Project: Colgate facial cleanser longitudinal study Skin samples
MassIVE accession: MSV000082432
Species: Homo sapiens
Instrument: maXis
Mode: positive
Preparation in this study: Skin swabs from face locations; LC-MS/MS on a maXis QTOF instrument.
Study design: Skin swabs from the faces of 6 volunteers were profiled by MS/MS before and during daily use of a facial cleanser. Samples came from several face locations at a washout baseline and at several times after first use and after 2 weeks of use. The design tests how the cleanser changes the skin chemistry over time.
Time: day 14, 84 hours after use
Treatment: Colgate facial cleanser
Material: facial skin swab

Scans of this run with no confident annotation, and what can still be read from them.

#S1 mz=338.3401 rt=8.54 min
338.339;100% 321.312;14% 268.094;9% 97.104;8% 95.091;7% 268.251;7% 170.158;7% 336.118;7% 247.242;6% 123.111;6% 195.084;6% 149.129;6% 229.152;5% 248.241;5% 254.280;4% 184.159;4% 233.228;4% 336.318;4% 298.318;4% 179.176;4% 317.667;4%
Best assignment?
Ion formula probably C22H44NO+.

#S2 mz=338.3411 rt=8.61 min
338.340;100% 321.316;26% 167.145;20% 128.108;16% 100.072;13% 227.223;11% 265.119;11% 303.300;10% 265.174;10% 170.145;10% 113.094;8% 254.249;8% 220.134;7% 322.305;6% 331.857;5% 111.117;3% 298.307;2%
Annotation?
Ion C22H44NO+, likely [M+H]+ of C22H43NO; structure open.

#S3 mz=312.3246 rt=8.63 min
127.147;100% [C9H19+ loss of C11H23NO] 99.117;85% [C7H15+] 85.100;75% [C6H13+] 155.183;64% 253.290;56% [C18H37+ loss of C2H5NO] 270.277;51% [C17H36NO+ loss of C3H6] 141.173;34% 114.133;29% 153.050;27% 268.264;27% [C17H34NO+ loss of C3H8] 214.867;27% 169.192;23% 197.223;23% 237.113;22% 183.211;21% [C13H27+ loss of C7H15NO] 254.217;21% 183.060;20% 211.237;20% 310.202;18% 113.138;15% 167.078;12% 310.309;12% 254.852;6% 213.870;5%
What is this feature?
Ion formula probably C20H42NO+. Estimated probability 0.83.

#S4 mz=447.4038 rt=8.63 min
447.404;100% [C26H55O5+ precursor] 255.268;37% [C17H35O+ loss of C9H20O4] 313.309;30% [C20H41O2+ loss of C6H14O3] 197.225;23% [C14H29+] 195.121;21% [C8H19O5+] 117.091;13% [C6H13O2+] 256.274;8% 127.148;8% [C9H19+] 89.057;7% 113.129;7% 133.086;6% 445.240;6% 141.161;6% 97.101;5% [C7H13+] 125.132;5% [C9H17+] 175.133;5% [C9H19O3+] 411.350;5% 193.146;5% 177.111;4% 85.102;4% [C6H13+] 314.315;4% 252.196;3% 139.150;3% 143.111;3% 198.222;3% 135.119;3% 341.341;3% [C22H45O2+ loss of C4H10O3] 429.407;3%
Identity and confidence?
Ion C26H55O5+, likely [M+H]+ of C26H54O5; structure open. This scan alone may not settle the call. Estimated probability 0.83.
Structure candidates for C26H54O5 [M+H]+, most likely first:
- 2-[2-[2-(2-octadecoxyethoxy)ethoxy]ethoxy]ethanol, CCCCCCCCCCCCCCCCCCOCCOCCOCCOCCO, p=0.31
- 1-[2-[2-[2-(2-octoxyethoxy)ethoxy]ethoxy]ethoxy]decane, CCCCCCCCCCOCCOCCOCCOCCOCCCCCCCC, p=0.05
- 1-[2-[2-[2-(2-hexoxyethoxy)ethoxy]ethoxy]ethoxy]dodecane, CCCCCCCCCCCCOCCOCCOCCOCCOCCCCCC, p=0.05
- 1-[2-[2-[2-(2-pentoxyethoxy)ethoxy]ethoxy]ethoxy]tridecane, CCCCCCCCCCCCCOCCOCCOCCOCCOCCCCC, p=0.04
- not listed, p=0.55

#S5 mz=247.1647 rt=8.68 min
124.088;100% [C6H10N3+ loss of C6H9N3] 247.168;83% [C12H19N6+ precursor] 206.093;11% 218.061;3%
Best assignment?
Composition C12H19N6+; not identified further. This scan alone may not settle the call. Estimated probability 0.92.

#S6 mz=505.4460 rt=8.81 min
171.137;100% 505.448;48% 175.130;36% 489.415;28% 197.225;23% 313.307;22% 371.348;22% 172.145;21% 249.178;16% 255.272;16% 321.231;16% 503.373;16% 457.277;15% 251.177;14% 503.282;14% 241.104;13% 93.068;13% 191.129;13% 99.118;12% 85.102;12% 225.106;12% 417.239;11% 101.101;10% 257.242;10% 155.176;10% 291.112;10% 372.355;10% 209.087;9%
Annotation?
Ion formula probably C29H61O6+. This scan alone may not settle the call.

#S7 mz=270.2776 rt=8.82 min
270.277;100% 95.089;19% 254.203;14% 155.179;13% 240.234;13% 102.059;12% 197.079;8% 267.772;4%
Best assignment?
Ion formula probably C17H36NO+. This scan alone may not settle the call.

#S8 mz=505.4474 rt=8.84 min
255.268;100% [C17H35O+] 313.311;55% [C20H41O2+ loss of C9H20O4] 505.442;51% [C29H61O6+ precursor] 197.227;49% [C14H29+] 117.090;30% [C6H13O2+] 127.145;22% 503.281;22% 175.132;20% [C9H19O3+] 256.272;19% 113.133;18% [C8H17+] 314.310;16% 171.136;15% [C10H19O2+] 198.235;15% 251.181;11% 115.078;10% 193.143;10% [C9H21O4+] 247.166;10% 503.370;8% 173.144;8% 279.073;8% 262.247;8% 195.214;8% 85.099;7% 111.113;7% 177.115;7% 141.167;7% 249.146;6% 187.194;6%
Identity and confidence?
Ion C29H61O6+, likely [M+H]+ of C29H60O6; structure open. This scan alone may not settle the call. Estimated probability 0.76.
Structure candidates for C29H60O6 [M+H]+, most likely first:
- CCCCCCCCCCCCCCOCC(C)OCC(C)OCC(C)OCC(C)OCC(C)O (in silico), p=0.14
- not listed, p=0.86

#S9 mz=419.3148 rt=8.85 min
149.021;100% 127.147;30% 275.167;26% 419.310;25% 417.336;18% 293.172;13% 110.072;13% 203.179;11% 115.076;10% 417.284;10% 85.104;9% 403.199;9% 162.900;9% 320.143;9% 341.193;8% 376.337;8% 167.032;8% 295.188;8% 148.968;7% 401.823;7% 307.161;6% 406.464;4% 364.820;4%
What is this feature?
Ion C26H43O4+, likely [M+H]+ of C26H42O4; structure open.

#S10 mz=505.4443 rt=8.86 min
313.310;100% [C20H41O2+ loss of C9H20O4] 255.267;91% [C17H35O+] 505.447;91% [C29H61O6+ precursor] 197.225;53% [C14H29+] 117.091;48% [C6H13O2+] 198.232;29% 175.135;20% 503.278;18% 141.164;15% [C10H21+] 233.165;15% 127.149;14% 251.186;13% [C12H27O5+] 118.096;12% 256.280;11% 291.214;10% 159.128;10% 371.359;9% 213.222;9% [C14H29O+] 166.101;9% 119.115;9% 331.315;9% 253.196;9% 115.069;8% 372.365;8% 314.315;8% 111.117;8% [C8H15+] 252.194;8% 117.840;7%
What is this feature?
Ion C29H61O6+, likely [M+H]+ of C29H60O6; structure open. Likely class: Organooxygen compounds. This scan alone may not settle the call. Estimated probability 0.80.
Structure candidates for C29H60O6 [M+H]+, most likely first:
- CCCCCCCCCCCCCCOCC(C)OCC(C)OCC(C)OCC(C)OCC(C)O (in silico), p=0.15
- not listed, p=0.85

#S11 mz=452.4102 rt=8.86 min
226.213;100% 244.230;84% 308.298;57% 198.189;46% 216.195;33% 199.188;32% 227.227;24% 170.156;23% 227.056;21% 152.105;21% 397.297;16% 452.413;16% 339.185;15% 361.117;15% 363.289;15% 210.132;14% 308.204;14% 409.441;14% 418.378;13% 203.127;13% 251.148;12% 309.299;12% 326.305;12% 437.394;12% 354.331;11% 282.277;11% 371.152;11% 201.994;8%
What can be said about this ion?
Ion formula probably C28H54NO3+. This scan alone may not settle the call. Much of the strong signal is not assigned to this ion.

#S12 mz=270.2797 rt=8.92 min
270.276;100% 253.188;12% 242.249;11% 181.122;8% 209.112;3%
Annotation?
Ion formula probably C17H36NO+. This scan alone may not settle the call.

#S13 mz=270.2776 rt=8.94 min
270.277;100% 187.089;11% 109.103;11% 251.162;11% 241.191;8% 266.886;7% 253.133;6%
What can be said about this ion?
Composition C17H36NO+; not identified further. This scan alone may not settle the call.

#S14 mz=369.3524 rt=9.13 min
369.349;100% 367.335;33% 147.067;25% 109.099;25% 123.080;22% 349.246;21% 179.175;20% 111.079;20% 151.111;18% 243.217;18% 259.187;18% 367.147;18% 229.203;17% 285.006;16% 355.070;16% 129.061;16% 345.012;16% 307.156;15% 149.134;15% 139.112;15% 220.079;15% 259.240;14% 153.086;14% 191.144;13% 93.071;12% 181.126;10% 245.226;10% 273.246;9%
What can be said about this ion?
Ion formula probably C27H45+. This scan alone may not settle the call. Much of the strong signal is not assigned to this ion.

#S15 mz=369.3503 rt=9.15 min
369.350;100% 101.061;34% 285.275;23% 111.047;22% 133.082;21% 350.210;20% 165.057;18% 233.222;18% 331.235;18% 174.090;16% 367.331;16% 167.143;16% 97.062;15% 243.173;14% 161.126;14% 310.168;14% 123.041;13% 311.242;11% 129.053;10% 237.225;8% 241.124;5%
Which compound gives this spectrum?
Ion formula probably C27H45+. This scan alone may not settle the call. Much of the strong signal is not assigned to this ion.

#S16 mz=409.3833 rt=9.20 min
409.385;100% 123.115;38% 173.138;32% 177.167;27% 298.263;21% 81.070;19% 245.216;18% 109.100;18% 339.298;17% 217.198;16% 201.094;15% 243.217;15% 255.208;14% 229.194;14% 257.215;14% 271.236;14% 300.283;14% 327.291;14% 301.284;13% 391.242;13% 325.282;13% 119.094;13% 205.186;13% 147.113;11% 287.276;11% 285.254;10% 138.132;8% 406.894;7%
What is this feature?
Ion formula probably C30H49+. This scan alone may not settle the call. Much of the strong signal is not assigned to this ion.

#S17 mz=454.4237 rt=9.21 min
226.216;100% [C14H28NO+] 198.185;43% [C12H24NO+] 244.224;38% 216.196;18% [C12H26NO2+] 282.279;12% [C18H36NO+ loss of C10H20O2] 245.229;9% 188.160;9% 311.314;8% 310.320;8% 193.199;7% 452.493;7% 111.079;7% [C7H11O+] 272.269;6% 173.117;6% [C9H17O3+] 255.247;6% 123.113;6% 356.047;5% 325.233;5% 399.282;5% 199.169;4% [C12H23O2+] 227.231;4% 283.276;4% 137.121;4% 210.083;4% 273.269;4% 199.188;4% 300.288;4% 454.427;4% [C28H56NO3+ precursor]
Which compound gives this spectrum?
Ion C28H56NO3+, likely [M+H]+ of C28H55NO3; structure open. Estimated probability 0.81.
Structure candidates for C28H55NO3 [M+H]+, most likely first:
- 12-(hexadecanoylamino)dodecanoic acid, CCCCCCCCCCCCCCCC(=O)NCCCCCCCCCCCC(=O)O, p=0.43
- not listed, p=0.57

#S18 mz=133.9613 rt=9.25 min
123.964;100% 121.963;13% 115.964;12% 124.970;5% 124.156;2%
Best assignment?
Reads as inorganic or metal-containing ion. This scan alone may not settle the call. Estimated probability 0.72.

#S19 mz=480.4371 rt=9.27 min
226.218;100% [C14H28NO+] 244.226;43% [C14H30NO2+] 227.219;25% 326.291;11% 216.201;9% 480.434;8% 308.289;8% 199.194;6% 299.290;5% 233.100;5% 226.277;4% 198.189;4% 298.258;4% 157.116;4% 283.189;3% 254.249;3% 188.169;3% 245.224;3% 265.143;3% 381.160;2% 247.150;2%
Best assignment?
Ion formula probably C30H58NO3+. This scan alone may not settle the call. Estimated probability 0.82.
